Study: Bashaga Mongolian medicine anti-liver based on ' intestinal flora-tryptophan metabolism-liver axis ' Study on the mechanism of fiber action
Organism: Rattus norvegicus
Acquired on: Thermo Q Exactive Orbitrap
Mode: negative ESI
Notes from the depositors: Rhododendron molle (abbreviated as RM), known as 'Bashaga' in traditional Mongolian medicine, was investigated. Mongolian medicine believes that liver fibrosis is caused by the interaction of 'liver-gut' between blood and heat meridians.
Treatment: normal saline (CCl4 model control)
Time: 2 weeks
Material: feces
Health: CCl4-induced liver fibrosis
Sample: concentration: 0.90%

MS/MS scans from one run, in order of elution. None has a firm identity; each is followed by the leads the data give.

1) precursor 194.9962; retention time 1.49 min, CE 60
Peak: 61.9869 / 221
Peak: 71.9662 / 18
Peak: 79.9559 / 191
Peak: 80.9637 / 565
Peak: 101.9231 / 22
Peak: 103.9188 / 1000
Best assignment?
Likely inorganic or metal-containing ion.

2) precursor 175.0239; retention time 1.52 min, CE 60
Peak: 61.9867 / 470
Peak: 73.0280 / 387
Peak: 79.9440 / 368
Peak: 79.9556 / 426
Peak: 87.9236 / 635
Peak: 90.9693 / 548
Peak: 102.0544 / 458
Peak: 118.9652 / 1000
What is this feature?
Likely inorganic or metal-containing ion.

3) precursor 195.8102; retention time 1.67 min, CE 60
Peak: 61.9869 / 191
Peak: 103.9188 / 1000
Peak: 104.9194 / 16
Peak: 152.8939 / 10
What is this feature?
Likely inorganic or metal-containing ion. A better scan would help confirm this.

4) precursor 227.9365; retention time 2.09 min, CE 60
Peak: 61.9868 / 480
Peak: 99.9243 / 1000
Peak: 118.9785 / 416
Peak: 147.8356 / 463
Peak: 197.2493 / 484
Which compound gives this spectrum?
Likely inorganic or metal-containing ion.

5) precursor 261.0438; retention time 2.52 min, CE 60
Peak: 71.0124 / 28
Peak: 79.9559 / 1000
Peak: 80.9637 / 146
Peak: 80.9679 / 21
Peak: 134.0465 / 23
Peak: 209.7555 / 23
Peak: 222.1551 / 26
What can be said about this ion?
Likely inorganic or metal-containing ion.

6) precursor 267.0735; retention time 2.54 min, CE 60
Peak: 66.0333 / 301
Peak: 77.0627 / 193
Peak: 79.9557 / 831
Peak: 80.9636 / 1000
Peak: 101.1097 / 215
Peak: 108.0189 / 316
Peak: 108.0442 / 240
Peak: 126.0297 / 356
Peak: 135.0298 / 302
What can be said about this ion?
Ion formula C10H11N4O5-; adduct and structure open. A better scan would help confirm this. Some main peaks are unassigned, so the spectrum may be mixed.

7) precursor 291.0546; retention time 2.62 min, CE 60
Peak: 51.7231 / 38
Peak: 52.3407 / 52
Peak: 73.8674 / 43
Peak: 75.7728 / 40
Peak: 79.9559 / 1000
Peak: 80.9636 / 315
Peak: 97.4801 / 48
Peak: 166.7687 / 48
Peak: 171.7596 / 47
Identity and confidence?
Likely inorganic or metal-containing ion.

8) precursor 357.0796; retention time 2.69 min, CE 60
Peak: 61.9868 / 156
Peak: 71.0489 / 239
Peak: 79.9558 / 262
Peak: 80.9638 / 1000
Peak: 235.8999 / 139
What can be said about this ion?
Ion formula probably C11H21N2O7S2-. A better scan would help confirm this.

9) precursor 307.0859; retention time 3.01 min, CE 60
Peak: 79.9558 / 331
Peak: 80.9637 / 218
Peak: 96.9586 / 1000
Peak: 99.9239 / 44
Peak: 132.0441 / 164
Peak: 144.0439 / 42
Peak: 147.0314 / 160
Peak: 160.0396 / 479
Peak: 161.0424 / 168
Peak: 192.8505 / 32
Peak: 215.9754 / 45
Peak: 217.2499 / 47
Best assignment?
Ion formula C12H19O7S-; adduct and structure open. A better scan would help confirm this.

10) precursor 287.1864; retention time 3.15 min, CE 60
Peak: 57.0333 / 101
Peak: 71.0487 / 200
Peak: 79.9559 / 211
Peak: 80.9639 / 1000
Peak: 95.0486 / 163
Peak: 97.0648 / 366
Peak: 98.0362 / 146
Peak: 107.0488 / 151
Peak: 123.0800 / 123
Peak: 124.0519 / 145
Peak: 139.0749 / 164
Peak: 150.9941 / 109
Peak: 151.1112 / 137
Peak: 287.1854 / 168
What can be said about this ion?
Low-mass fragments fit 124.0519 C5H6N3O-, 98.0362 C3H4N3O-.

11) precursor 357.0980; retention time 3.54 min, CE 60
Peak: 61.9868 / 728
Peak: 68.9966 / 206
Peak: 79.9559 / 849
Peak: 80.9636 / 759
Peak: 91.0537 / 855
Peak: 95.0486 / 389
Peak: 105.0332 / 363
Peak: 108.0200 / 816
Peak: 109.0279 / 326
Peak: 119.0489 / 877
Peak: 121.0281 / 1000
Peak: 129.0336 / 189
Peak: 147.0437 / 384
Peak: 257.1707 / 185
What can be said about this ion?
Ion formula probably C19H17O7-. Some main peaks are unassigned, so the spectrum may be mixed.

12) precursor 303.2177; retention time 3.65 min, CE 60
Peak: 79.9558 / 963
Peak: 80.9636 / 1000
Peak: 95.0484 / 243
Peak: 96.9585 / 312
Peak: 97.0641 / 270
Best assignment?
Ion formula probably C16H31O5-. A better scan would help confirm this. Some main peaks are unassigned, so the spectrum may be mixed.

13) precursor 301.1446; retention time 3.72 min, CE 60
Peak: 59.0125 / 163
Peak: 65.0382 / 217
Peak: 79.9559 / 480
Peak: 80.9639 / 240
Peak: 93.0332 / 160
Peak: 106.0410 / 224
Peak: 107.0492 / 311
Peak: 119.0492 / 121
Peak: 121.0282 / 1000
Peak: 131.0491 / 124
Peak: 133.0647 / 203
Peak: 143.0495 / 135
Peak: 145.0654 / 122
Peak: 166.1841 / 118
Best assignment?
Likely Enterodiol, OCC(Cc1cccc(O)c1)C(CO)Cc1cccc(O)c1 (C18H22O4, [M-H]-).

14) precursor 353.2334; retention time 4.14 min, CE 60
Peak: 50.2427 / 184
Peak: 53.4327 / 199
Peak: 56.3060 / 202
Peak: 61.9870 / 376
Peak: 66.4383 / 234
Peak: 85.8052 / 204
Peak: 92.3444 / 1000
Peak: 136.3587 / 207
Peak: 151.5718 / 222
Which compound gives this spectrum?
Ion formula probably C20H33O5-. A better scan would help confirm this. Some main peaks are unassigned, so the spectrum may be mixed.

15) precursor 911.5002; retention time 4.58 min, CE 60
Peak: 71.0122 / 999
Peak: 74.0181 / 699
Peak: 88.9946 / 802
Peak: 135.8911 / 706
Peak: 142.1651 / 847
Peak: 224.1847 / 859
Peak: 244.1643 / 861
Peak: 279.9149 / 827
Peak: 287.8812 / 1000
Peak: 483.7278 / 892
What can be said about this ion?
Ion formula probably C47H75O17-. A better scan would help confirm this. Some main peaks are unassigned, so the spectrum may be mixed.
